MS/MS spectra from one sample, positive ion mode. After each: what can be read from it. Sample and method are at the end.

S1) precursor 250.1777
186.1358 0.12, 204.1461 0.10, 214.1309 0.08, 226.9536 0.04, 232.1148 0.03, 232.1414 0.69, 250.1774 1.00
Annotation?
Ion formula C13H25NNaO2+; adduct and structure open. Another ion of the same compound would help confirm this. Retention time: 7.8 min.

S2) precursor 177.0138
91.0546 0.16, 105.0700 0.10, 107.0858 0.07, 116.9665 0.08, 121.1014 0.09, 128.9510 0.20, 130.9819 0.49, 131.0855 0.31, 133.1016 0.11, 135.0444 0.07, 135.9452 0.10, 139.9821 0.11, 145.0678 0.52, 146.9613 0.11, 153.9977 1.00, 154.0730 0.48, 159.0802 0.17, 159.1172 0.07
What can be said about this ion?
Likely inorganic or metal-containing ion. This scan alone may not settle the call. Estimated probability 0.78. Retention time: 7.9 min.

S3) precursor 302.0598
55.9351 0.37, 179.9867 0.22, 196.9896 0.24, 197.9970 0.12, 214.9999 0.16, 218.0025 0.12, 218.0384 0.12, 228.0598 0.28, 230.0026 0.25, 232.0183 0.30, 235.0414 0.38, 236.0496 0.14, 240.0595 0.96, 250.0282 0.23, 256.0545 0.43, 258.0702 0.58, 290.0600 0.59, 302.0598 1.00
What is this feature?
Likely iron adduct ion: FeC15H18O3+. Estimated probability 0.80. Retention time: 7.9 min.

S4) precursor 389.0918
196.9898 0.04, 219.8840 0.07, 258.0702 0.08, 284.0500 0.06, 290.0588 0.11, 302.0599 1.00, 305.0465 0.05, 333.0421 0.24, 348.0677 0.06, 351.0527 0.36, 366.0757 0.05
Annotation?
Likely iron adduct ion: FeC18H23NO5+. This scan alone may not settle the call. Estimated probability 0.75. Retention time: 7.9 min.

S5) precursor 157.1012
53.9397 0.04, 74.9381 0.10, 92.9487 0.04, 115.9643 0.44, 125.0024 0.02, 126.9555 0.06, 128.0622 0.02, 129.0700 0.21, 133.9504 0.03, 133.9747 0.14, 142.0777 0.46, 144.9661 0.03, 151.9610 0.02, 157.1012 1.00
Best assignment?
Best ion formula, uncertain: C12H13+. Retention time: 7.9 min.

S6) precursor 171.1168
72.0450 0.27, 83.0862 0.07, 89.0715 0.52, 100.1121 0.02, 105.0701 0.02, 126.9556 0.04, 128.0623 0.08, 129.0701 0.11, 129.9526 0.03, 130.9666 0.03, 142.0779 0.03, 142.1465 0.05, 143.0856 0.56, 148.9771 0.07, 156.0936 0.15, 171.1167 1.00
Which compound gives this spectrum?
Ion formula C13H15+; adduct and structure open. This scan alone may not settle the call. Estimated probability 0.96. Retention time: 7.9 min.
Peak formulas, by exact mass: 171.1167 = C13H15+ precursor; 156.0936 = C12H12+•; 143.0856 = C11H11+ loss of C2H4; 129.0701 = C10H9+ loss of C3H6; 128.0623 = C10H8+•; 105.0701 = C8H9+ loss of C5H6; 83.0862 = C6H11+ loss of C7H4

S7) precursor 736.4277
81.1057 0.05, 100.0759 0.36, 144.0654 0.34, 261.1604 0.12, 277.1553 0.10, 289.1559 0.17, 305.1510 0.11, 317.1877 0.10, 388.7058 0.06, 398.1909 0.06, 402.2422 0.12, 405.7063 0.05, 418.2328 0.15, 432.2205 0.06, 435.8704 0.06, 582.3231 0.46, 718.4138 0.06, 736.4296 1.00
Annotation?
C40H58N5O8+; most likely C40H57N5O8 as [M+H]+. No structure assigned. Estimated probability 0.71. Retention time: 7.9 min.
Peak formulas, by exact mass: 736.4296 = C40H58N5O8+ precursor; 582.3231 = C37H44NO5+ loss of C3H14N4O3; 432.2205 = C18H32N4O8+•; 418.2328 = C22H32N3O5+; 402.2422 = C27H32NO2+; 398.1909 = C30H24N+; 277.1553 = C15H21N2O3+; 261.1604 = C15H21N2O2+; 144.0654 = C6H10NO3+; 100.0759 = C5H10NO+
Chance of each structure for C40H57N5O8 [M+H]+: CC(C)CC(NC(=O)C(Cc1ccccc1)NC(=O)C(NC(=O)C(CCc1ccccc1)NC(=O)CN1CCOCC1)C(O)C(C)C)C(=O)C1(C)CO1 (in silico) (0.06); CC(C)CC(NC(=O)C(CCc1ccccc1)NC(=O)CN1CCOCC1)C(=O)NC(Cc1ccccc1)C(=O)NC(CC(C)C)C(=O)C1(CO)CO1 (0.05); CC(C)CC(NC(=O)C(CCc1ccccc1)NC(=O)C[N+]1([O-])CCOCC1)C(=O)NC(Cc1ccccc1)C(=O)NC(CC(C)C)C(=O)C1(C)CO1 (in silico) (0.03); CC(C)CC(NC(=O)C(CCc1ccccc1)NC(=O)CN1CCOCC1)C(=O)NC(C(=O)NC(CC(C)C)C(=O)C1(C)CO1)C(O)c1ccccc1 (in silico) (0.03); none of these (0.83)

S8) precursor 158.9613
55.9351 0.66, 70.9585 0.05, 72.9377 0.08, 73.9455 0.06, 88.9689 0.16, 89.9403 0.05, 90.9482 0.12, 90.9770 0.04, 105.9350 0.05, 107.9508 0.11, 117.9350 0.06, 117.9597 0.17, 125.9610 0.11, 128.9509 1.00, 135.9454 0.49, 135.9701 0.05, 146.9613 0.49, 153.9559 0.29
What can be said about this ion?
Likely inorganic or metal-containing ion. Estimated probability 0.80. Retention time: 7.9 min.

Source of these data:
Acquired on: Q Exactive HF
Preparation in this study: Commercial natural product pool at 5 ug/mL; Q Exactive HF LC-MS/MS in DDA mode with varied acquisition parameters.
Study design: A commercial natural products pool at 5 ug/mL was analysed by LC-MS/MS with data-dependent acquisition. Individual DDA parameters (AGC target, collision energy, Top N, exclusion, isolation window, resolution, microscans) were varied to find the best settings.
Method: DDA, NCE 20
Material: commercial natural products pool
Dose: 5 ug/mL
Study: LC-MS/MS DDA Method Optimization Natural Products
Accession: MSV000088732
